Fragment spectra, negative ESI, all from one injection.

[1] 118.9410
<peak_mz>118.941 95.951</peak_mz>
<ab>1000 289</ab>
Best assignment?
Likely inorganic or metal-containing ion. Confidence 0.65. Observed at 88 s. Energy setting: 20.

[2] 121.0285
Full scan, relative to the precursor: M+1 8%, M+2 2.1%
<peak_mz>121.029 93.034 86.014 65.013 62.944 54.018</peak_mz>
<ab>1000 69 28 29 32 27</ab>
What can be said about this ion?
Tentative composition C7H5O2-. Observed at 130 s. Energy setting: 20.

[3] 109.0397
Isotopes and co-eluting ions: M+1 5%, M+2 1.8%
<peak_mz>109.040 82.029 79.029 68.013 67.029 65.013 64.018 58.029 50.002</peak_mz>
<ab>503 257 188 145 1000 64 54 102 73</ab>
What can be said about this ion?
Tentative composition C5H5N2O-. The call may need more than this one scan. Confidence 0.81. Observed at 4 s. Energy setting: 20.
Peak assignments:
50.002 C3N- (C2H5NO lost)
64.018 C4H2N- (CH3NO lost)
65.013 C3HN2- (C2H4O lost)
67.029 C3H3N2- (C2H2O lost)
68.013 C3H2NO- (C2H3N lost)
79.029 C4H3N2- (CH2O lost)
82.029 C4H4NO- (HCN lost)
109.040 precursor

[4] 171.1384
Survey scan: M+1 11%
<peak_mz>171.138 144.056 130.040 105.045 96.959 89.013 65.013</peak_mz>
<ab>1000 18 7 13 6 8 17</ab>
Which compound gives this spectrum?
C10H19O2-; most likely C10H20O2 as [M-H]-. No structure assigned. Observed at 78 s. Energy setting: 20.

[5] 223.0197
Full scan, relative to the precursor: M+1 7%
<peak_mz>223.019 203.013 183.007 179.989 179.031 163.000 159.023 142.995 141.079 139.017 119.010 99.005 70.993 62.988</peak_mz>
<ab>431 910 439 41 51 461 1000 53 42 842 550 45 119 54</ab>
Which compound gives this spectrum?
Tentative composition C6H5F6O2-. Confidence 0.82. Observed at 81 s. Energy setting: 20.
Peak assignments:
62.988 CFO2-
70.993 C3FO-
119.010 C5H2F3-
139.017 C5H3F4- (CH2F2O2 lost)
159.023 C5H4F5- (CHFO2 lost)
223.019 precursor

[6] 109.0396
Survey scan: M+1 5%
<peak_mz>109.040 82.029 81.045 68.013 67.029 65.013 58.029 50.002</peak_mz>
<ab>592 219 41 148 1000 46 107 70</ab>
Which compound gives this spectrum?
Tentative composition C5H5N2O-. The call may need more than this one scan. Confidence 0.77. Observed at 106 s. Energy setting: 20.
Peak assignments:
50.002 C3N- (C2H5NO lost)
65.013 C3HN2- (C2H4O lost)
67.029 C3H3N2- (C2H2O lost)
68.013 C3H2NO- (C2H3N lost)
81.045 C4H5N2- (CO lost)
82.029 C4H4NO- (HCN lost)
109.040 precursor

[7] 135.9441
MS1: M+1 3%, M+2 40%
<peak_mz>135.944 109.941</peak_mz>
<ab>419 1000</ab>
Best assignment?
Likely inorganic or metal-containing ion. Confidence 0.65. Observed at 178 s. Energy setting: 20.

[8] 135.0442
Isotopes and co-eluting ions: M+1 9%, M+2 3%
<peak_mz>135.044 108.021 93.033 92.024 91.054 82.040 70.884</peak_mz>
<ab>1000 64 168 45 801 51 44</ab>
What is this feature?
C8H7O2-; most likely C8H8O2 as [M-H]-. No structure assigned. This scan alone may not settle the call. Confidence 0.77. Observed at 115 s. Energy setting: 20.
Structure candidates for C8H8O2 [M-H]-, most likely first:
4-Methylbenzoic acid, Cc1ccc(C(=O)O)cc1: 0.34
something else: 0.66
Peak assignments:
91.054 C7H7- (CO2 lost)
93.033 C6H5O- (C2H2O lost)
135.044 precursor

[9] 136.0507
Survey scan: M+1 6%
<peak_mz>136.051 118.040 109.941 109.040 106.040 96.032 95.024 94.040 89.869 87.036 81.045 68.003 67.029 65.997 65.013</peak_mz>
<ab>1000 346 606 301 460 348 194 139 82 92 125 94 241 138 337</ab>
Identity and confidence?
Tentative composition C6H6N3O-. The call may need more than this one scan. Confidence 0.53. Observed at 6 s. Energy setting: 20.
Peak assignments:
65.013 C3HN2- (C3H5NO lost)
65.997 C3NO- (C3H6N2 lost)
67.029 C3H3N2- (C3H3NO lost)
81.045 C4H5N2- (C2HNO lost)
94.040 C4H4N3- (C2H2O lost)
95.024 C4H3N2O- (C2H3N lost)
96.032 C4H4N2O-•
106.040 C5H4N3- (CH2O lost)
109.040 C5H5N2O- (HCN lost)
118.040 C6H4N3- (H2O lost)
136.051 precursor

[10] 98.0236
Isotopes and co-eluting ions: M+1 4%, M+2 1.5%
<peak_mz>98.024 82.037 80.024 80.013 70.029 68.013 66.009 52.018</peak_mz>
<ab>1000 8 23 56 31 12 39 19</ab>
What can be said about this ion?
Ion formula C4H4NO2-; adduct and structure open. This scan alone may not settle the call. Confidence 0.98. Observed at 5 s. Energy setting: 20.
Peak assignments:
52.018 C3H2N- (CH2O2 lost)
70.029 C3H4NO- (CO lost)
80.013 C4H2NO- (H2O lost)
98.024 precursor

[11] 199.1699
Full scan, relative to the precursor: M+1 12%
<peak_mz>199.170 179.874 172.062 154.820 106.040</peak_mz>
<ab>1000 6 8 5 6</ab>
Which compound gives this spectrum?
Tentative composition C12H23O2-. Observed at 75 s. Energy setting: 20.

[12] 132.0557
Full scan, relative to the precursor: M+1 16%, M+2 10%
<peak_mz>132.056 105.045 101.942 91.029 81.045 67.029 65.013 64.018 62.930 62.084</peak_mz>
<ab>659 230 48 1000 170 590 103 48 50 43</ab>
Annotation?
Tentative composition C7H6N3-. The call may need more than this one scan. Confidence 0.72. Observed at 94 s. Energy setting: 20.
Peak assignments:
64.018 C4H2N- (C3H4N2 lost)
65.013 C3HN2- (C4H5N lost)
67.029 C3H3N2- (C4H3N lost)
91.029 C5H3N2- (C2H3N lost)
105.045 C6H5N2- (HCN lost)
132.056 precursor

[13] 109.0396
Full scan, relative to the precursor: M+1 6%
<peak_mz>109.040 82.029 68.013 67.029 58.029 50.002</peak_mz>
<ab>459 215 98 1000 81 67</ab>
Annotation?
Tentative composition C5H5N2O-. The call may need more than this one scan. Confidence 0.76. Observed at 65 s. Energy setting: 20.
Peak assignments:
50.002 C3N- (C2H5NO lost)
67.029 C3H3N2- (C2H2O lost)
68.013 C3H2NO- (C2H3N lost)
82.029 C4H4NO- (HCN lost)
109.040 precursor

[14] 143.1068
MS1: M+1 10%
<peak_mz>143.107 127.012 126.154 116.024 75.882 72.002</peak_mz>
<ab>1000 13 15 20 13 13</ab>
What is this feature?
Tentative composition C8H15O2-. Observed at 84 s. Energy setting: 20.

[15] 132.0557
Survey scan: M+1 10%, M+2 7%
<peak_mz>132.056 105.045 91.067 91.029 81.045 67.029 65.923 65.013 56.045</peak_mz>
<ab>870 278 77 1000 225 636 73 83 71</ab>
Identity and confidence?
Tentative composition C7H6N3-. The call may need more than this one scan. Confidence 0.74. Observed at 154 s. Energy setting: 20.
Peak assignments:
65.013 C3HN2- (C4H5N lost)
67.029 C3H3N2- (C4H3N lost)
91.029 C5H3N2- (C2H3N lost)
105.045 C6H5N2- (HCN lost)
132.056 precursor

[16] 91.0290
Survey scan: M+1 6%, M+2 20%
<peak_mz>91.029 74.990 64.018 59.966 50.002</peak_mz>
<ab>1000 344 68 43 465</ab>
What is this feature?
Tentative composition C5H3N2-. Another ion of the same compound would help confirm this. Confidence 0.81. Observed at 87 s. Energy setting: 20.
Peak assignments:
50.002 C3N- (C2H3N lost)
64.018 C4H2N- (HCN lost)
91.029 precursor

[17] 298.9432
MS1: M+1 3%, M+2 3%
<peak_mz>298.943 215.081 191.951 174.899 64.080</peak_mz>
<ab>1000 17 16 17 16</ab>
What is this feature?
Likely inorganic or metal-containing ion. This scan alone may not settle the call. Confidence 0.78. Observed at 74 s. Energy setting: 20.

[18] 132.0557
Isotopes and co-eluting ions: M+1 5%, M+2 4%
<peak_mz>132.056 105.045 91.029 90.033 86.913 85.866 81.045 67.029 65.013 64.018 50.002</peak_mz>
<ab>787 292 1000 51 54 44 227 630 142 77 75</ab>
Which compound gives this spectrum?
Tentative composition C7H6N3-. The call may need more than this one scan. Confidence 0.68. Observed at 49 s. Energy setting: 20.
Peak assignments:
50.002 C3N- (C4H6N2 lost)
64.018 C4H2N- (C3H4N2 lost)
65.013 C3HN2- (C4H5N lost)
67.029 C3H3N2- (C4H3N lost)
90.033 C6H4N- (CH2N2 lost)
91.029 C5H3N2- (C2H3N lost)
105.045 C6H5N2- (HCN lost)
132.056 precursor

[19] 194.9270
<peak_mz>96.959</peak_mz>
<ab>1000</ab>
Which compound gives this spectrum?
Likely inorganic or metal-containing ion. Confidence 0.65. Observed at 148 s. Energy setting: 20.

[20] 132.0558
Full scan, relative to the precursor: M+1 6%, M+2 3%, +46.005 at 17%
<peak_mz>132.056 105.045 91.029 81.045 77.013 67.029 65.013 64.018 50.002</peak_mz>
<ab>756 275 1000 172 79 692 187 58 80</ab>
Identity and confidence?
Tentative composition C7H6N3-. The call may need more than this one scan. Confidence 0.77. Observed at 6 s. Energy setting: 20.
Peak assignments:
50.002 C3N- (C4H6N2 lost)
64.018 C4H2N- (C3H4N2 lost)
65.013 C3HN2- (C4H5N lost)
67.029 C3H3N2- (C4H3N lost)
77.013 C4HN2- (C3H5N lost)
91.029 C5H3N2- (C2H3N lost)
105.045 C6H5N2- (HCN lost)
132.056 precursor

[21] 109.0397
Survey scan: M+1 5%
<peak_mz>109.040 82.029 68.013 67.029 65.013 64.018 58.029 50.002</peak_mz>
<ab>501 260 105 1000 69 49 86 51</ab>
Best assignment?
Tentative composition C5H5N2O-. The call may need more than this one scan. Confidence 0.75. Observed at 148 s. Energy setting: 20.
Peak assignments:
50.002 C3N- (C2H5NO lost)
64.018 C4H2N- (CH3NO lost)
65.013 C3HN2- (C2H4O lost)
67.029 C3H3N2- (C2H2O lost)
68.013 C3H2NO- (C2H3N lost)
82.029 C4H4NO- (HCN lost)
109.040 precursor

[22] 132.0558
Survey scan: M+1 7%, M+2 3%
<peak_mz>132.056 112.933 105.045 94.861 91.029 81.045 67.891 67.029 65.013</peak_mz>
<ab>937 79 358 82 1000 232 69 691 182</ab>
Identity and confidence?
Tentative composition C7H6N3-. The call may need more than this one scan. Confidence 0.77. Observed at 71 s. Energy setting: 20.
Peak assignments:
65.013 C3HN2- (C4H5N lost)
67.029 C3H3N2- (C4H3N lost)
91.029 C5H3N2- (C2H3N lost)
105.045 C6H5N2- (HCN lost)
132.056 precursor

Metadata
Acquired on: Q Exactive
Study design: Stable-isotope probing of natural North Pacific marine microbial communities to track degradation of homarine. Seawater was spiked with 2H3-homarine or left unamended and particulate metabolites were sampled at 2, 24 and 48 hours at two stations.
Method: data-dependent acquisition, negative mode, collision energy 20
Run type: pooled QC
This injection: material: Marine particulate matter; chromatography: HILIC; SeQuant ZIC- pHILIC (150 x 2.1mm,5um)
Study: Homarine catabolism: Isotope-tracing metabolomics experiments for cruise TN397
